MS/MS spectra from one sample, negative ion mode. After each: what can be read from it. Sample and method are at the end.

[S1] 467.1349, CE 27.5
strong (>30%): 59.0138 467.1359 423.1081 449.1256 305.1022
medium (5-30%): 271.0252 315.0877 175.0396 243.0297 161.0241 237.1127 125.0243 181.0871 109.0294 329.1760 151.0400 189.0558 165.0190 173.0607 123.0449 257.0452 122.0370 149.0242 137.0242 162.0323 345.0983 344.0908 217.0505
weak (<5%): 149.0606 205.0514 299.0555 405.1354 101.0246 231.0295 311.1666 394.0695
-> Ion formula probably C25H23O9-.
Peaks:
  59.0138 C2H3O2-
  101.0246 C4H5O3-
  109.0294 C6H5O2-
  122.0370 C7H6O2-•
  123.0449 C7H7O2-
  125.0243 C6H5O3-
  137.0242 C7H5O3-
  149.0242 C8H5O3-
  149.0606 C9H9O2-
  151.0400 C8H7O3-
  161.0241 C9H5O3-
  165.0190 C8H5O4-
  173.0607 C11H9O2-
  175.0396 C10H7O3-
  181.0871 C10H13O3-
  189.0558 C11H9O3-
  205.0514 C11H9O4-
  217.0505 C12H9O4-
  231.0295 C12H7O5-
  237.1127 C13H17O4-
  243.0297 C13H7O5-
  257.0452 C14H9O5-
  299.0555 C16H11O6- loss of C9H12O3
  315.0877 C17H15O6- loss of C8H8O3
  345.0983 C18H17O7- loss of C7H6O2
  405.1354 C24H21O6- loss of CH2O3
  423.1081 C23H19O8- loss of C2H4O
  449.1256 C25H21O8- loss of H2O
  467.1359 C25H23O9- (precursor)

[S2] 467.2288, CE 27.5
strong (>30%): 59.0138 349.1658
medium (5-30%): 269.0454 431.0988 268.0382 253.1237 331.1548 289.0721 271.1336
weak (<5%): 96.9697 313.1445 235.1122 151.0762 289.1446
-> Ion C24H35O9-, likely [M-H]- of C24H36O9; structure open.
Peaks:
  59.0138 C2H3O2-
  253.1237 C17H17O2-
  271.1336 C17H19O3- loss of C7H16O6
  331.1548 C19H23O5- loss of C5H12O4
  349.1658 C19H25O6- loss of C5H10O3

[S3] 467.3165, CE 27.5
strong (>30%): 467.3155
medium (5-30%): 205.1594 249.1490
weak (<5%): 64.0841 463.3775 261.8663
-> Ion C30H43O4-, likely [M-H]- of C30H44O4; structure open. Class: Benzene and substituted derivatives.
Candidates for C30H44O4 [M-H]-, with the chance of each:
  COCC(=O)CCc1cc(Cc2cc(C(C)(C)C)cc(C(C)(C)C)c2O)c(O)c(C(C)(C)C)c1 (0.28)
  CC(O)C(=O)CCc1cc(Cc2cc(C(C)(C)C)cc(C(C)(C)C)c2O)c(O)c(C(C)(C)C)c1 (0.12)
  CCOC(=O)CCc1cc(Cc2cc(C(C)(C)C)cc(C(C)(C)C)c2O)c(O)c(C(C)(C)C)c1 (0.11)
  CCOC(=O)CCc1cc(Cc2cc(C(C)(C)C)c(O)c(C(C)(C)C)c2)c(O)c(C(C)(C)C)c1 (0.03)
  none of these (0.46)
Peaks:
  205.1594 C14H21O-
  249.1490 C15H21O3-
  467.3155 C30H43O4- (precursor)

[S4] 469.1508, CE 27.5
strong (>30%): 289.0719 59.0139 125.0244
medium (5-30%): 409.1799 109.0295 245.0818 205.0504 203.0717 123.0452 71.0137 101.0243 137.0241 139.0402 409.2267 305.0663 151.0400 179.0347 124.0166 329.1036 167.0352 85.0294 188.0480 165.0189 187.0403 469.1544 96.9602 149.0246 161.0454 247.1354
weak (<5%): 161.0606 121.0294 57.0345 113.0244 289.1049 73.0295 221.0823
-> Ion formula probably C25H25O9-.
Peaks:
  59.0139 C2H3O2-
  71.0137 C3H3O2-
  85.0294 C4H5O2-
  101.0243 C4H5O3-
  109.0295 C6H5O2-
  123.0452 C7H7O2-
  125.0244 C6H5O3-
  137.0241 C7H5O3-
  139.0402 C7H7O3-
  149.0246 C8H5O3-
  151.0400 C8H7O3-
  161.0454 C6H9O5-
  165.0189 C8H5O4-
  167.0352 C8H7O4-
  179.0347 C9H7O4-
  187.0403 C11H7O3-
  203.0717 C12H11O3-
  205.0504 C11H9O4-
  245.0818 C14H13O4-
  289.0719 C15H13O6- loss of C10H12O3
  305.0663 C15H13O7- loss of C10H12O2
  329.1036 C18H17O6- loss of C7H8O3
  469.1544 C25H25O9- (precursor)

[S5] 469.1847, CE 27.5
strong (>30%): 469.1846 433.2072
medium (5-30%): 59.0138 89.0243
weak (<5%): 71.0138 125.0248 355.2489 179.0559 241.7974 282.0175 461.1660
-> Losses from the precursor: HCl to 433.2072. By mass alone: 125.0248 C6H5O3-, 89.0243 C3H5O3-, 71.0138 C3H3O2-, 59.0138 C2H3O2-. Often a marker: 89.0243 (lactate); isomers are possible. No formula scored well. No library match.

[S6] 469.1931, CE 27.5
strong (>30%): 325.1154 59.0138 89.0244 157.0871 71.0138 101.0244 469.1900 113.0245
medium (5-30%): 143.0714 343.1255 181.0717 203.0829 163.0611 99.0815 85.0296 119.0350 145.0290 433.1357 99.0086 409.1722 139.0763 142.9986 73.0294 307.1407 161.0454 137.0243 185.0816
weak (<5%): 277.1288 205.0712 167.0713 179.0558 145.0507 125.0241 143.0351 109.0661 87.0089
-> Composition C19H33O13-; not identified further.
Peaks:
  59.0138 C2H3O2-
  71.0138 C3H3O2-
  73.0294 C3H5O2-
  85.0296 C4H5O2-
  89.0244 C3H5O3-
  99.0086 C4H3O3-
  99.0815 C6H11O-
  101.0244 C4H5O3-
  113.0245 C5H5O3-
  119.0350 C4H7O4-
  125.0241 C6H5O3-
  137.0243 C7H5O3-
  139.0763 C8H11O2-
  142.9986 C5H3O5-
  143.0714 C7H11O3-
  145.0290 C9H5O2-
  145.0507 C6H9O4-
  157.0871 C8H13O3-
  161.0454 C6H9O5-
  163.0611 C6H11O5-
  167.0713 C9H11O3-
  179.0558 C6H11O6-
  181.0717 C6H13O6-
  185.0816 C9H13O4-
  205.0712 C8H13O6-
  277.1288 C12H21O7- loss of C7H12O6
  307.1407 C13H23O8- loss of C6H10O5
  343.1255 C12H23O11- loss of C7H10O2
  409.1722 C17H29O11- loss of C2H4O2
  469.1900 C19H33O13- (precursor)

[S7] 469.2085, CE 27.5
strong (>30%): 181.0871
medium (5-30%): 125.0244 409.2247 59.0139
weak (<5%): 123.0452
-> Ion formula probably C23H33O10-.
Peaks:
  59.0139 C2H3O2-
  125.0244 C6H5O3-
  181.0871 C10H13O3-

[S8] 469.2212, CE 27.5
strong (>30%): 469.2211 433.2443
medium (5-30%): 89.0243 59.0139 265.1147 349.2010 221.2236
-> Losses from the precursor: HCl to 433.2443. By mass alone: 89.0243 C3H5O3-, 59.0139 C2H3O2-. Often a marker: 89.0243 (lactate); isomers are possible. No formula scored well. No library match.

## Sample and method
Organism listed for the study: Taxus wallichiana var. chinensis
Acquired on: Q Exactive
Data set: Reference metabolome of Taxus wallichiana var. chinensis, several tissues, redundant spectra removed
